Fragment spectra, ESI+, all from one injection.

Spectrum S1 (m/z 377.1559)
dominant (> 50 %)	377.1556 [C18H26NaO7+ (precursor)] 359.1453 [C18H24NaO6+]
minor (4–15 %)	360.1485
Interpretation: Ion C18H26NaO7+, likely [M+Na]+ of C18H26O7; structure open. This scan alone may not settle the call. Confidence 0.90. Observed at 3.8 min.

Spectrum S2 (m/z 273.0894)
dominant (> 50 %)	227.0842 [C10H15N2O2S+] 184.0786 [C9H14NOS+] 86.0962 [C5H12N+]
major (15–50 %)	199.0895 [C9H15N2OS+] 160.1327
minor (4–15 %)	245.0961 245.0439 230.0838 [C10H16NO3S+] 228.0872 199.1800 195.1125 [C10H15N2O2+] 181.0789 [C9H13N2S+] 169.0966 [C8H13N2O2+] 98.0962 [C6H12N+] 86.0056 [C3H4NS+]
trace (≤ 4 %)	185.0820 161.0376 141.0365 124.0754 98.0056
Interpretation: Ion C11H17N2O4S+, likely [M+H]+ of C11H16N2O4S; structure open. Likely class: Carboxylic acids and derivatives. Confidence 0.75. Observed at 3.8 min.

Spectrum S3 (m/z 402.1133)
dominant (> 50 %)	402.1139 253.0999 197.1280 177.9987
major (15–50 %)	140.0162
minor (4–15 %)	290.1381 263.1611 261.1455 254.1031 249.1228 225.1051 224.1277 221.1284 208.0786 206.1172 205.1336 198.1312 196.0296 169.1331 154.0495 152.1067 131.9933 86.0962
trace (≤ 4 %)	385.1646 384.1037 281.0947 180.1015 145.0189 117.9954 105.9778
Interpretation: By mass alone: 169.1331 C9H17N2O+, 154.0495 C7H8NO3+, 152.1067 C9H14NO+, 86.0962 C5H12N+. Candidate ion formulas, none certain: C16H24N3O5S2+, score 0.22. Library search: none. Observed at 3.9 min.

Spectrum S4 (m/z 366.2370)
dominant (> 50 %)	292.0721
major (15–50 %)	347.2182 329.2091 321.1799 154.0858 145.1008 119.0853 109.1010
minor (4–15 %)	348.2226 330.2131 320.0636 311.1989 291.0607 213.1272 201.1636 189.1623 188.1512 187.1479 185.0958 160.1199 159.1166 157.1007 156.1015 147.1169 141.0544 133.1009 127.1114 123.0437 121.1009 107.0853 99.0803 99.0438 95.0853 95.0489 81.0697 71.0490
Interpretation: Mass differences fit C2H7N to 321.1799. By mass alone: 159.1166 C12H15+, 157.1007 C12H13+, 156.1015 C8H14NO2+, 154.0858 C8H12NO2+, 147.1169 C11H15+, 145.1008 C11H13+, 141.0544 C7H9O3+, 133.1009 C10H13+, 127.1114 C8H15O+, 123.0437 C7H7O2+, 121.1009 C9H13+, 119.0853 C9H11+, 109.1010 C8H13+, 107.0853 C8H11+, 99.0803 C6H11O+, 99.0438 C5H7O2+, 95.0853 C7H11+, 95.0489 C6H7O+, 81.0697 C6H9+, 71.0490 C4H7O+. Formula: undetermined. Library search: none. Observed at 3.7 min.

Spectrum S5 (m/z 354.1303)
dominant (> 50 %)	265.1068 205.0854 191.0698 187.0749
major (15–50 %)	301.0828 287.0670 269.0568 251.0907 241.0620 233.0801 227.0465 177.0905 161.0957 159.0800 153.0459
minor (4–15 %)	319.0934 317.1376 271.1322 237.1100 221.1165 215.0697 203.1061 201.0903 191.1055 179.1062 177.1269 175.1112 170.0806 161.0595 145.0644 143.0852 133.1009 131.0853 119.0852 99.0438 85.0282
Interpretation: Probably not a sample metabolite as such: calcium adduct ion, CaC11H26N2O8+. Confidence 0.66. Observed at 3.8 min.

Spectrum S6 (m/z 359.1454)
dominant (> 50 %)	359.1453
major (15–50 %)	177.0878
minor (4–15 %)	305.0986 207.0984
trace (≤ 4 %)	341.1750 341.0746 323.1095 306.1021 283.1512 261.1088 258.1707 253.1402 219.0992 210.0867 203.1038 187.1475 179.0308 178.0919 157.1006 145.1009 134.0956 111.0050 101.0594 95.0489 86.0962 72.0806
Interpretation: By mass alone: 145.1009 C11H13+, 86.0962 C5H12N+. Formula: undetermined. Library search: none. Observed at 3.8 min.

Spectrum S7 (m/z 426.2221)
dominant (> 50 %)	309.1434 [C15H21N2O5+] 281.1486 [C14H21N2O4+] 197.1279 [C10H17N2O2+]
major (15–50 %)	426.2195 [C20H32N3O7+ (precursor)] 263.1382 [C14H19N2O3+] 235.1433 [C13H19N2O2+]
minor (4–15 %)	382.1723 310.1464 295.1279 [C14H19N2O5+] 291.1331 [C15H19N2O4+] 282.1519 267.1331 [C13H19N2O4+] 251.1747 [C14H23N2O2+] 245.1278 [C14H17N2O2+] 180.1013 [C10H14NO2+] 150.0545 [C8H8NO2+] 120.0805 [C8H10N+] 86.0961 [C5H12N+]
trace (≤ 4 %)	408.2116 385.1707 264.1432 233.1646 209.1281 198.1311 198.1118 196.0938 183.1125 85.0280
Interpretation: Best ion formula, uncertain: C20H32N3O7+. Confidence 0.77. Observed at 3.9 min.

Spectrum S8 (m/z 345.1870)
dominant (> 50 %)	207.0983 177.0878 163.0722
minor (4–15 %)	327.1945 269.1345 [C12H22NaO5+] 239.1242 [C11H20NaO4+] 229.1577 201.1631 187.1476 [C14H19+] 145.1008 [C11H13+]
trace (≤ 4 %)	253.1407 178.0918 159.1163 109.1008
Interpretation: Best ion formula, uncertain: C15H30NaO7+. Another ion of the same compound would help confirm this. Confidence 0.67. Observed at 3.8 min.

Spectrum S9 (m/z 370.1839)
dominant (> 50 %)	299.1268 [C18H19O4+] 281.1164 [C18H17O3+] 271.1321 [C17H19O3+] 253.1216 [C17H17O2+] 239.1057 [C16H15O2+] 211.1086
major (15–50 %)	335.1477 [C18H23O6+] 324.1908 317.1372 [C18H21O5+] 257.1165 [C16H17O3+] 227.1057 [C15H15O2+] 225.1255 219.1008 [C13H15O3+] 203.1060 [C13H15O2+] 201.0905 [C13H13O2+] 191.1062 [C12H15O2+] 183.1135 178.0970 175.1112 [C12H15O+] 173.0956 [C12H13O+] 169.0967 159.0800 [C11H11O+] 157.1007 [C12H13+] 141.1018 115.0387 [C5H7O3+] 114.0911 99.0438 [C5H7O2+] 87.0438 [C4H7O2+] 86.0962
minor (4–15 %)	235.1113 [C17H15O+] 207.1164 [C16H15+] 177.0903 [C11H13O2+] 161.0956 [C11H13O+] 144.1015 131.0852 [C10H11+] 72.0806
Interpretation: The ion is C18H28NO7+. Confidence 0.99. Observed at 3.8 min.

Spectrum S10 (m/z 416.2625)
dominant (> 50 %)	247.1665
major (15–50 %)	363.2153 [C21H31O5+] 345.2048 [C21H29O4+] 201.1632 [C15H21+] 187.1477 [C14H19+] 159.1164 [C12H15+] 86.0947
minor (4–15 %)	371.0356 346.2088 335.1483 327.1942 [C21H27O3+] 309.1839 263.1614 261.1444 229.1579 219.1739 [C15H23O+] 211.1082 205.1583 [C14H21O+] 193.0467 161.0955 [C11H13O+] 145.1008 [C11H13+] 133.1008 [C10H13+] 127.1113 [C8H15O+] 121.1007 [C9H13+] 119.0837 109.0993 99.0422
trace (≤ 4 %)	399.1820 399.0305 364.2191 241.1212 177.1637 175.1110 147.1167 115.0370 95.0837
Interpretation: Ion C21H38NO7+, likely [M+NH4]+ of C21H34O7; structure open. Confidence 0.87. Observed at 3.9 min.

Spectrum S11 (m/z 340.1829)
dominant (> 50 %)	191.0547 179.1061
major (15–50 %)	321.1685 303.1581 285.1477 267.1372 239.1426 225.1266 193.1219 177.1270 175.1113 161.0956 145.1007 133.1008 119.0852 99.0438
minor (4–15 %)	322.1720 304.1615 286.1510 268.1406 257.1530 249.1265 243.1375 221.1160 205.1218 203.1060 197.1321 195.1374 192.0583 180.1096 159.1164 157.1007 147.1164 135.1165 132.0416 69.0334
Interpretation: By mass alone: 159.1164 C12H15+, 157.1007 C12H13+, 147.1164 C11H15+, 145.1007 C11H13+, 135.1165 C10H15+, 133.1008 C10H13+, 119.0852 C9H11+, 99.0438 C5H7O2+, 69.0334 C4H5O+. Formula: undetermined. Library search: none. Observed at 3.8 min.

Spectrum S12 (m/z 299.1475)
dominant (> 50 %)	249.1115 [C14H17O4+] 217.0854 [C13H13O3+] 189.0905 [C12H13O2+]
major (15–50 %)	299.1471 [C15H23O6+ (precursor)] 207.1009 [C12H15O3+] 199.0748 [C13H11O2+] 175.0749 171.0799 [C12H11O+]
minor (4–15 %)	281.1413 281.0910 271.1323 253.1217 250.1150 239.1279 [C13H19O4+] 239.1062 235.0942 231.1010 [C14H15O3+] 225.1270 221.1161 [C13H17O3+] 218.0885 211.1112 203.1062 [C13H15O2+] 190.0939 182.1174 179.1062 [C11H15O2+] 161.0956 [C11H13O+] 157.0644 [C11H9O+] 154.0859 153.0543 [C8H9O3+] 147.0801 [C10H11O+] 143.0851 [C11H11+] 139.0386 [C7H7O3+] 133.1009 [C10H13+] 129.0695 [C10H9+] 97.0646 [C6H9O+] 81.0697 [C6H9+]
Interpretation: Best ion formula, uncertain: C15H23O6+. Another ion of the same compound would help confirm this. Confidence 0.69. Observed at 3.8 min.

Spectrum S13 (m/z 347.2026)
dominant (> 50 %)	163.0722 [C6H7N6+]
major (15–50 %)	239.1245
minor (4–15 %)	329.2101 311.1996 209.1141 207.0985 201.1633 188.1512 187.1477 177.0879 [C7H9N6+] 145.1008 119.0854 [C9H11+] 109.1009 [C8H13+]
trace (≤ 4 %)	330.1699 315.1769 221.1162 189.1640 164.0767 141.0542 123.0436 107.0853 81.0697
Interpretation: Tentatively COCNc1nc(N(COC)COC)nc(N(COC)COC)n1 (C13H26N6O5, [M+H]+). Confidence 0.65. Observed at 3.8 min.
Structure candidates for C13H26N6O5 [M+H]+, most likely first: COCNc1nc(N(COC)COC)nc(N(COC)COC)n1 0.65; other 0.35

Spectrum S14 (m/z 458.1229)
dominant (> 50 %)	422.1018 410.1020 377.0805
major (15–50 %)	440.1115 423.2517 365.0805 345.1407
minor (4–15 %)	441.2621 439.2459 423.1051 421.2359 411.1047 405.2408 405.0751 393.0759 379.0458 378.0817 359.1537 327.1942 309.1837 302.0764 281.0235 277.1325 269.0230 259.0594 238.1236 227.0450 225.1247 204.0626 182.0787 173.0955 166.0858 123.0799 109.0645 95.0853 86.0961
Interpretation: Mass differences fit H2O to 440.1115, 2 H2O to 422.1018. By mass alone: 86.0961 C5H12N+. Formula: undetermined. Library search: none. Observed at 3.8 min.

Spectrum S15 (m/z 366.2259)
dominant (> 50 %)	347.2202 329.2099 321.1685 [C18H25O5+] 189.1633 [C14H21+] 141.0542 [C7H9O3+] 123.0436 [C7H7O2+] 121.1008 [C9H13+] 109.1009 [C8H13+]
major (15–50 %)	348.2235 330.2133 312.2025 311.1994 303.1581 [C18H23O4+] 293.1890 285.1478 [C18H21O3+] 267.1372 [C18H19O2+] 249.1479 [C15H21O3+] 243.1374 231.1370 [C15H19O2+] 225.1267 221.1160 [C13H17O3+] 213.1267 190.1666 187.1477 [C14H19+] 181.1217 [C11H17O2+] 163.1112 [C11H15O+] 147.1164 [C11H15+] 145.1007 [C11H13+] 133.1008 [C10H13+] 119.0852 [C9H11+] 107.0852 [C8H11+] 105.0696 [C8H9+] 95.0852 [C7H11+] 95.0489 [C6H7O+] 81.0697 [C6H9+]
minor (4–15 %)	203.1061 [C13H15O2+]
Interpretation: Ion C20H32NO5+, likely [M+NH4]+ of C20H28O5; structure open. Confidence 0.76. Observed at 3.8 min.

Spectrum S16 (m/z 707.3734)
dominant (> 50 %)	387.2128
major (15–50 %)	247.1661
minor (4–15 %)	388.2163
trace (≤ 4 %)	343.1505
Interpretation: Candidate ion formulas, none certain: C39H56NaO10+, score 0.24. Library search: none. Observed at 3.9 min.

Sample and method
Sample origin: Alternaria
Mass spectrometer: Q Exactive
Preparation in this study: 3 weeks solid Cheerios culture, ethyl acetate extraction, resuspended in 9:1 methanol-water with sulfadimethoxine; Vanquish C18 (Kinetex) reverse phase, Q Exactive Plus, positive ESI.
Material: fungal culture extract
Time: 3 weeks
Extract: ethyl acetate
Method: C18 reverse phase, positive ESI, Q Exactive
Dataset: Chemical and Genetic Fungal Diversity
Keywords: LCMS, ALTERNARIA
Accession: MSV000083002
